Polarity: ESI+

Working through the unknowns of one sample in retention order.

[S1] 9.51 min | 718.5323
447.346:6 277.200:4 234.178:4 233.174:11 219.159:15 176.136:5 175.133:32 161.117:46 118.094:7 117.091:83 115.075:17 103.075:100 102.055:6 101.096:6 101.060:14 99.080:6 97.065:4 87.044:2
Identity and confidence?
Likely formula C35H72O13 ([M+NH4]+, ion C35H76NO13+).
Structure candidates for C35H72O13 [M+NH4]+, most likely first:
  CC(O)COC(C)COC(C)COC(C)COC(C)COC(C)COC(C)COC(C)COC(C)COC(C)COC(C)COCCO (in silico), p=13%
  CC(CO)OCC(C)OCC(C)OCC(C)OCC(C)OCC(C)OCC(C)OCC(C)OCC(C)OCC(C)OCC(C)OCCO (in silico), p=5%
  none of these, p=82%
Peak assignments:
  277.200 C14H29O5+
  233.174 C12H25O4+
  219.159 C11H23O4+
  175.133 C9H19O3+
  161.117 C8H17O3+
  117.091 C6H13O2+
  115.075 C6H11O2+
  103.075 C5H11O2+
  101.096 C6H13O+
  101.060 C5H9O2+
  99.080 C6H11O+

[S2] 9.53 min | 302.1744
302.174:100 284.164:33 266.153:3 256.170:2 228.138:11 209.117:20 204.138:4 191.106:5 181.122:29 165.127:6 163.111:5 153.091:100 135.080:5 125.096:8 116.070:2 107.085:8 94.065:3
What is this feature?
The ion is C18H24NO3+. A better scan would help confirm this.
Peak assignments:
  302.174 precursor
  284.164 C18H22NO2+ loss of H2O
  228.138 C15H18NO+ loss of C3H6O2
  209.117 C12H17O3+ loss of C6H7N
  191.106 C12H15O2+
  181.122 C11H17O2+
  165.127 C11H17O+
  163.111 C11H15O+
  153.091 C9H13O2+
  135.080 C9H11O+
  125.096 C8H13O+
  107.085 C8H11+

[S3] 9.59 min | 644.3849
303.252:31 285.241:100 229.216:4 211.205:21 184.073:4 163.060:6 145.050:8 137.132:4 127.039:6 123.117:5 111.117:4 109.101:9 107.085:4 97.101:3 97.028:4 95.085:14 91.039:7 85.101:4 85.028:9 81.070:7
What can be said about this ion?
Tentative composition C29H58NO14+.
Peak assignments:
  303.252 C17H35O4+
  285.241 C17H33O3+
  211.205 C14H27O+
  163.060 C6H11O5+
  145.050 C6H9O4+
  127.039 C6H7O3+
  123.117 C9H15+
  109.101 C8H13+
  97.028 C5H5O2+
  95.085 C7H11+
  91.039 C3H7O3+
  85.028 C4H5O2+
  81.070 C6H9+

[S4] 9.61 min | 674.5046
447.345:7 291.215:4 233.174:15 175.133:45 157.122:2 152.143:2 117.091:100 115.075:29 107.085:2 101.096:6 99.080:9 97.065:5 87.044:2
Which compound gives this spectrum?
[M+NH4]+ of C33H68O12, probably PPG (11), CC(O)COC(C)COC(C)COC(C)COC(C)COC(C)COC(C)COC(C)COC(C)COC(C)COC(C)CO. Likely class: Organooxygen compounds.
Structure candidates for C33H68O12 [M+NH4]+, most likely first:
  PPG (11), CC(O)COC(C)COC(C)COC(C)COC(C)COC(C)COC(C)COC(C)COC(C)COC(C)COC(C)CO, p=70%
  none of these, p=30%
Peak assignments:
  233.174 C12H25O4+
  175.133 C9H19O3+
  117.091 C6H13O2+
  115.075 C6H11O2+
  101.096 C6H13O+
  99.080 C6H11O+
  97.065 C6H9O+

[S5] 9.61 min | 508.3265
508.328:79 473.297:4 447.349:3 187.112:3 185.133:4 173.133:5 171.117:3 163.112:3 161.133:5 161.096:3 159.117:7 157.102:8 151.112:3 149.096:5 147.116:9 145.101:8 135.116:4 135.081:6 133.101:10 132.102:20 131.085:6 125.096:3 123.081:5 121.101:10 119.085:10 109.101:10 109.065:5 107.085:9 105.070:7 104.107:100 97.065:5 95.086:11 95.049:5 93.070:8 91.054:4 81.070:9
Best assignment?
Tentative composition C28H46NO7+. A better scan would help confirm this.
Peak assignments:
  508.328 precursor
  185.133 C14H17+
  173.133 C13H17+
  161.133 C12H17+
  159.117 C12H15+
  157.102 C12H13+
  149.096 C10H13O+
  147.116 C11H15+
  135.116 C10H15+
  135.081 C9H11O+
  133.101 C10H13+
  132.102 C6H14NO2+
  131.085 C10H11+
  123.081 C8H11O+
  121.101 C9H13+
  119.085 C9H11+
  109.101 C8H13+
  109.065 C7H9O+
  107.085 C8H11+
  105.070 C8H9+
  104.107 C5H14NO+
  97.065 C6H9O+
  95.086 C7H11+
  95.049 C6H7O+
  93.070 C7H9+
  91.054 C7H7+
  81.070 C6H9+

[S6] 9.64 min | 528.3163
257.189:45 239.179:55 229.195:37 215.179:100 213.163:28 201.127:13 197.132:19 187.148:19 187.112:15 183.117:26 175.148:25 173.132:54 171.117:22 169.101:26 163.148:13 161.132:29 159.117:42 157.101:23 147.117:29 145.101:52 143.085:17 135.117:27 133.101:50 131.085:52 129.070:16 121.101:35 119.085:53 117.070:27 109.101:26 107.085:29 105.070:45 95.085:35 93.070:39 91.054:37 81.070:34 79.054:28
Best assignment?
Tentative composition C27H46NO9+.
Peak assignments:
  257.189 C18H25O+
  239.179 C18H23+
  229.195 C17H25+
  215.179 C16H23+
  213.163 C16H21+
  201.127 C14H17O+
  197.132 C15H17+
  187.148 C14H19+
  187.112 C13H15O+
  183.117 C14H15+
  175.148 C13H19+
  173.132 C13H17+
  171.117 C13H15+
  169.101 C13H13+
  163.148 C12H19+
  161.132 C12H17+
  159.117 C12H15+
  157.101 C12H13+
  147.117 C11H15+
  143.085 C11H11+
  135.117 C10H15+
  133.101 C10H13+
  131.085 C10H11+
  129.070 C10H9+
  121.101 C9H13+
  119.085 C9H11+
  117.070 C9H9+
  109.101 C8H13+
  107.085 C8H11+
  105.070 C8H9+
  95.085 C7H11+
  93.070 C7H9+
  91.054 C7H7+
  81.070 C6H9+
  79.054 C6H7+

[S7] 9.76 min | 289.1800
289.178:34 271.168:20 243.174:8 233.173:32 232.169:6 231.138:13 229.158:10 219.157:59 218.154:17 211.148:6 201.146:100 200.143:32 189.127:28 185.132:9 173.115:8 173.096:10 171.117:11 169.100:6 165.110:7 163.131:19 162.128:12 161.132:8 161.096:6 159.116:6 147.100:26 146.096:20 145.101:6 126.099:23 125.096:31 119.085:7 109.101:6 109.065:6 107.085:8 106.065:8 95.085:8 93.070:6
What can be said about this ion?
The ion is C18H25O3+. A better scan would help confirm this. Much of the strong signal is not assigned to this ion.

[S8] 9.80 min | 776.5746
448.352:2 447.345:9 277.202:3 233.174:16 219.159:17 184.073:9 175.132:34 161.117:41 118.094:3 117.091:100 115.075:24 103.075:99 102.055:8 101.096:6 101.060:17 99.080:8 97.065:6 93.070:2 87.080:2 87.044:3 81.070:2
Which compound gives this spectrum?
Likely formula C38H78O14 ([M+NH4]+, ion C38H82NO14+).
Structure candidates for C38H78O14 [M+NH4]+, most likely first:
  CCOCC(O)COC(C)COC(C)COC(C)COC(C)COC(C)COC(C)COC(C)COC(C)COC(C)COC(C)COC(C)CO, p=13%
  CC(O)COC(C)COC(C)COC(C)COC(C)COC(C)COC(C)COC(C)COC(C)COC(C)COC(C)COC(C)COCCO (in silico), p=8%
  CC(CO)OCC(C)OCC(C)OCC(C)OCC(C)OCC(C)OCC(C)OCC(C)OCC(C)OCC(C)OCC(C)OCC(C)OCCO (in silico), p=6%
  none of these, p=73%
Peak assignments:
  233.174 C12H25O4+
  219.159 C11H23O4+
  175.132 C9H19O3+
  161.117 C8H17O3+
  117.091 C6H13O2+
  115.075 C6H11O2+
  103.075 C5H11O2+
  101.096 C6H13O+
  101.060 C5H9O2+
  99.080 C6H11O+
  97.065 C6H9O+

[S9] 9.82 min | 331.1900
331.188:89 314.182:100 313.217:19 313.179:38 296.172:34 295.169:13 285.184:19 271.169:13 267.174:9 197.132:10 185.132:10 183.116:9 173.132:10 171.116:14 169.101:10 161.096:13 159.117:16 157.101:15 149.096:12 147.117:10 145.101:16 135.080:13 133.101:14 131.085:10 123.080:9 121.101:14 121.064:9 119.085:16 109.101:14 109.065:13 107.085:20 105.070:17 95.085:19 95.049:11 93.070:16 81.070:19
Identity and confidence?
The ion is C20H27O4+.
Peak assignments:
  331.188 precursor
  313.179 C20H25O3+ loss of H2O
  295.169 C20H23O2+ loss of 2 H2O
  285.184 C19H25O2+ loss of CH2O2
  271.169 C18H23O2+ loss of C2H4O2
  267.174 C19H23O+ loss of CH2O2 + H2O
  197.132 C15H17+
  185.132 C14H17+
  183.116 C14H15+
  173.132 C13H17+
  171.116 C13H15+
  169.101 C13H13+
  161.096 C11H13O+
  159.117 C12H15+
  157.101 C12H13+
  149.096 C10H13O+
  147.117 C11H15+
  135.080 C9H11O+
  133.101 C10H13+
  131.085 C10H11+
  123.080 C8H11O+
  121.101 C9H13+
  121.064 C8H9O+
  119.085 C9H11+
  109.101 C8H13+
  109.065 C7H9O+
  107.085 C8H11+
  105.070 C8H9+
  95.085 C7H11+
  95.049 C6H7O+
  93.070 C7H9+
  81.070 C6H9+

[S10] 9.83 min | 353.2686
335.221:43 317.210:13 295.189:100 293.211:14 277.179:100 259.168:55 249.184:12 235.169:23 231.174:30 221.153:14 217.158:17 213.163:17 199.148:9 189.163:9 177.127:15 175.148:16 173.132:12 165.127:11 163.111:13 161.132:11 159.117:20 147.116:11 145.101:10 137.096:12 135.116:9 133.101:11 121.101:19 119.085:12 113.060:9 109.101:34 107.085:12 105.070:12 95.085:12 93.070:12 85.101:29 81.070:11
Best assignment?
Likely formula C21H36O4 ([M+H]+, ion C21H37O4+). A better scan would help confirm this.
Peak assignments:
  295.189 C17H27O4+ loss of C4H10
  293.211 C18H29O3+ loss of C3H8O
  249.184 C16H25O2+
  235.169 C15H23O2+
  221.153 C14H21O2+
  189.163 C14H21+
  177.127 C12H17O+
  175.148 C13H19+
  173.132 C13H17+
  165.127 C11H17O+
  163.111 C11H15O+
  161.132 C12H17+
  159.117 C12H15+
  147.116 C11H15+
  137.096 C9H13O+
  135.116 C10H15+
  133.101 C10H13+
  121.101 C9H13+
  119.085 C9H11+
  113.060 C6H9O2+
  109.101 C8H13+
  107.085 C8H11+
  105.070 C8H9+
  95.085 C7H11+
  93.070 C7H9+
  85.101 C6H13+
  81.070 C6H9+

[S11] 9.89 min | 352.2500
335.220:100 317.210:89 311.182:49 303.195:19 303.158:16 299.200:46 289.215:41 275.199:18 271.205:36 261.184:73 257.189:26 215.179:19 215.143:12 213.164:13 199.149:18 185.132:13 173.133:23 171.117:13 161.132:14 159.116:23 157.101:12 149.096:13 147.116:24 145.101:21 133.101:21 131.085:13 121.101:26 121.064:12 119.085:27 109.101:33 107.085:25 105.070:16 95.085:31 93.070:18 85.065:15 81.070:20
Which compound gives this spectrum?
Tentative composition C17H38NO4S+. A better scan would help confirm this.

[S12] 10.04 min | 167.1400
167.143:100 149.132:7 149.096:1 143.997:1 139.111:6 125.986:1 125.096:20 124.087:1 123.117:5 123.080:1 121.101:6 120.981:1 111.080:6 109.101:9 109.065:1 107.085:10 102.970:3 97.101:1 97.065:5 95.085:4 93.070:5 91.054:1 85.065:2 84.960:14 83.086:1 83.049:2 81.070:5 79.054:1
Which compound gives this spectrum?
Tentative composition C11H19O+.
Peak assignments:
  167.143 precursor
  149.132 C11H17+ loss of H2O
  139.111 C9H15O+ loss of C2H4
  125.096 C8H13O+ loss of C3H6
  123.117 C9H15+ loss of C2H4O
  121.101 C9H13+ loss of C2H6O
  111.080 C7H11O+ loss of C4H8
  109.101 C8H13+ loss of C3H6O
  109.065 C7H9O+ loss of C4H10
  107.085 C8H11+ loss of C3H8O
  97.065 C6H9O+ loss of C5H10
  95.085 C7H11+ loss of C4H8O
  93.070 C7H9+ loss of C4H10O
  85.065 C5H9O+ loss of C6H10
  83.086 C6H11+ loss of C5H8O
  83.049 C5H7O+ loss of C6H12
  81.070 C6H9+ loss of C5H10O
  79.054 C6H7+ loss of C5H12O

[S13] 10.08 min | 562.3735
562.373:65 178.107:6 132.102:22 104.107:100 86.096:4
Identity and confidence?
[M+H]+ of C32H51NO7; a weak lead is LDGCC 22:6, CCC=CCC=CCC=CCC=CCC=CCC=CCCC(=O)OCC(O)COC(OCC[N+](C)(C)C)C(=O)[O-] or something close to it. Likely class: Glycerolipids.
Structure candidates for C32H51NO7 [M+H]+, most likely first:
  LDGCC 22:6, CCC=CCC=CCC=CCC=CCC=CCC=CCCC(=O)OCC(O)COC(OCC[N+](C)(C)C)C(=O)[O-], p=66%
  CCC=CCC=CCC=CCC=CCC=CCC=CCCC(=O)OC(CO)COC(OCC[N+](C)(C)C)C(=O)[O-] (in silico), p=3%
  none of these, p=31%
Peak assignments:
  562.373 precursor
  178.107 C7H16NO4+
  132.102 C6H14NO2+
  104.107 C5H14NO+
  86.096 C5H12N+

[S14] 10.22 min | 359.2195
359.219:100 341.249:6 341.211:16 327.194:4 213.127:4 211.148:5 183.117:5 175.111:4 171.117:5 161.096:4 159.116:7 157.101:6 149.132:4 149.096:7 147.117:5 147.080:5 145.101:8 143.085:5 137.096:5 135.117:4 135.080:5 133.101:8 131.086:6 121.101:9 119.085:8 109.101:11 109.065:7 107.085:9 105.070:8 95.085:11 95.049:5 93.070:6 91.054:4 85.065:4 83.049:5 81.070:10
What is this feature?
Tentative composition C20H32NaO4+. A better scan would help confirm this.
Peak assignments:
  359.219 precursor
  183.117 C14H15+
  175.111 C12H15O+
  171.117 C13H15+
  161.096 C11H13O+
  159.116 C12H15+
  157.101 C12H13+
  149.132 C11H17+
  149.096 C10H13O+
  147.117 C11H15+
  147.080 C10H11O+
  143.085 C11H11+
  137.096 C9H13O+
  135.117 C10H15+
  135.080 C9H11O+
  133.101 C10H13+
  131.086 C10H11+
  121.101 C9H13+
  119.085 C9H11+
  109.101 C8H13+
  109.065 C7H9O+
  107.085 C8H11+
  105.070 C8H9+
  95.085 C7H11+
  95.049 C6H7O+
  93.070 C7H9+
  91.054 C7H7+
  85.065 C5H9O+
  83.049 C5H7O+
  81.070 C6H9+

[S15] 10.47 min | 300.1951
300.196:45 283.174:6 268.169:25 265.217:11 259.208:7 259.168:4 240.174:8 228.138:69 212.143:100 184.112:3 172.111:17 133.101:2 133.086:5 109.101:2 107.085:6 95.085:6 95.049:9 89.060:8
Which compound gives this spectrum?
Likely formula C19H25NO2 ([M+H]+, ion C19H26NO2+). Likely class: Indoles and derivatives.
Peak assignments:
  300.196 precursor
  268.169 C18H22NO+ loss of CH4O
  240.174 C17H22N+ loss of C2H4O2
  228.138 C15H18NO+ loss of C4H8O
  212.143 C15H18N+ loss of C4H8O2
  172.111 C12H14N+
  107.085 C8H11+
  95.085 C7H11+
  95.049 C6H7O+

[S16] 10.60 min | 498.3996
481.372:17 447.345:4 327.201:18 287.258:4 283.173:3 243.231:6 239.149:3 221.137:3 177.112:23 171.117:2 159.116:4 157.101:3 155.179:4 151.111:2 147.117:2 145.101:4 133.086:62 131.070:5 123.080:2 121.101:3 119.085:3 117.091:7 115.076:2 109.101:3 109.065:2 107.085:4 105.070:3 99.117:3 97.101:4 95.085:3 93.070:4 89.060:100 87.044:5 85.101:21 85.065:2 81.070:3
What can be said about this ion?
[M+NH4]+ of C25H52O8; a weak lead is CCCCCCCCCCCOCCOCCOCCOCCOCCOCCOCCO or something close to it. Likely class: Organooxygen compounds.
Structure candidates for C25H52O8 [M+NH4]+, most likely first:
  CCCCCCCCCCCOCCOCCOCCOCCOCCOCCOCCO, p=54%
  none of these, p=46%
Peak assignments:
  481.372 C25H53O8+ loss of NH3
  327.201 C14H31O8+
  243.231 C15H31O2+
  177.112 C8H17O4+
  133.086 C6H13O3+
  131.070 C6H11O3+
  117.091 C6H13O2+
  107.085 C8H11+
  97.101 C7H13+
  89.060 C4H9O2+
  87.044 C4H7O2+
  85.101 C6H13+
